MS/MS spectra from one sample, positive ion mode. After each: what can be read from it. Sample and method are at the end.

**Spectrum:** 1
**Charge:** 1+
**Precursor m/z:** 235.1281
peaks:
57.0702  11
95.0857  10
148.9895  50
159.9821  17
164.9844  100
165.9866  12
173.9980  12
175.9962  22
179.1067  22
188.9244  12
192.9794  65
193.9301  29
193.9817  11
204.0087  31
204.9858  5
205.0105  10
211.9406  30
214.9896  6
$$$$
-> Fragments with one fitting formula: 95.0857 C7H11+, 57.0702 C4H9+. No confident formula. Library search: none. Eluted at 61 s.

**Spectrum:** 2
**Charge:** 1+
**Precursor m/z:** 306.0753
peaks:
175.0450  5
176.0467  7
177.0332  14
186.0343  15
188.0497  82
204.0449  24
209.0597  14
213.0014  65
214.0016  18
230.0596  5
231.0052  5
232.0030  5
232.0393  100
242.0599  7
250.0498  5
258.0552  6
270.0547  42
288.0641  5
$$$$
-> Losses from the precursor: 2 H2O to 270.0547, C5H7NO3 to 177.0332. No confident formula. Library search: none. Eluted at 61 s.

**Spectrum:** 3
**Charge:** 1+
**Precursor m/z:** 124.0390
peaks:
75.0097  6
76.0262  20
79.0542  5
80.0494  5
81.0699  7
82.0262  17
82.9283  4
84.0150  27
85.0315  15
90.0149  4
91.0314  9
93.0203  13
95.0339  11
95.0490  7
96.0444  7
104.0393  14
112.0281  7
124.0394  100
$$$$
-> C6H6NO2+; most likely C6H5NO2 as [M+H]+. No structure assigned. Eluted at 72 s.

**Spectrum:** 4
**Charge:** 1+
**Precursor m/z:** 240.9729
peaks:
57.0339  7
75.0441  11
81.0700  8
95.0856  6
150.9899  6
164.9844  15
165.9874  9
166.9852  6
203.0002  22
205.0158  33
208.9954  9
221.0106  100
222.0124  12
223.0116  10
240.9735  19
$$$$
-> Fragments with one fitting formula: 57.0339 C3H5O+. No confident formula. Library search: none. Eluted at 86 s.

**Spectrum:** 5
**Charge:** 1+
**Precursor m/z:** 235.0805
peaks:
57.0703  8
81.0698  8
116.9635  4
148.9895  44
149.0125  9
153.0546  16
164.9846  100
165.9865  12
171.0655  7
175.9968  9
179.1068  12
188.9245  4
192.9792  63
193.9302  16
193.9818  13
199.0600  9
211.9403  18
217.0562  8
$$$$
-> Fragments with one fitting formula: 171.0655 C8H11O4+, 81.0698 C6H9+, 57.0703 C4H9+. No confident formula. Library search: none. Eluted at 94 s.

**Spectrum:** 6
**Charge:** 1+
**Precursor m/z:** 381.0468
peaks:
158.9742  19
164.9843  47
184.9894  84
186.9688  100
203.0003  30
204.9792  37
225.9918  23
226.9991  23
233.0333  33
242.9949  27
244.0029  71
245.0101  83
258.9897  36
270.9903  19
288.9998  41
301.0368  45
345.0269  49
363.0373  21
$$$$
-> Reads as iron adduct ion (FeC12H21O10+). (p = 0.85). Eluted at 94 s.

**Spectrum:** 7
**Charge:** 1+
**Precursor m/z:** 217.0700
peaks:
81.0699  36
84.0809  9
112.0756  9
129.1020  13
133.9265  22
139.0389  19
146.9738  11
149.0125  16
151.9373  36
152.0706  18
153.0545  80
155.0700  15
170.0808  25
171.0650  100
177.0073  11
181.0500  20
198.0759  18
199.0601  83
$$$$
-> Losses from the precursor: H2O to 199.0601, 2 H2O to 181.0500, CH2O2 to 171.0650, CH2O2 + H2O to 153.0545. Tentative formulas, best first: C9H13O6+, score 0.96. The first would be C9H12O6 as [M+H]+. If C9H13O6+: main product ions: 199.0601 C9H11O5+, 181.0500 C9H9O4+, 171.0650 C8H11O4+, 155.0700 C8H11O3+, 153.0545 C8H9O3+, 139.0389 C7H7O3+, 81.0699 C6H9+. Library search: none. Eluted at 109 s.

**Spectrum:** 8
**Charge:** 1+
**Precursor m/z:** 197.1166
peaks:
71.0492  20 C4H7O+
79.0542  12 C6H7+
81.0698  91 C6H9+
89.0595  33
109.0648  14 C7H9O+ loss of C4H8O2
113.9637  13
119.0361  12
125.0599  21 C7H9O2+ loss of C4H8O
126.9550  13
133.0347  15
139.0388  35 C7H7O3+ loss of C4H10
152.0706  28
153.0546  72 C8H9O3+ loss of C3H8
156.0508  16
167.9810  11
171.0652  100
180.0654  14
181.0494  15
$$$$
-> Ion formula probably C11H17O3+. (p = 0.53). Eluted at 110 s.

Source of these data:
Sample origin: Pan troglodytes
Mass spectrometer: Q Exactive
This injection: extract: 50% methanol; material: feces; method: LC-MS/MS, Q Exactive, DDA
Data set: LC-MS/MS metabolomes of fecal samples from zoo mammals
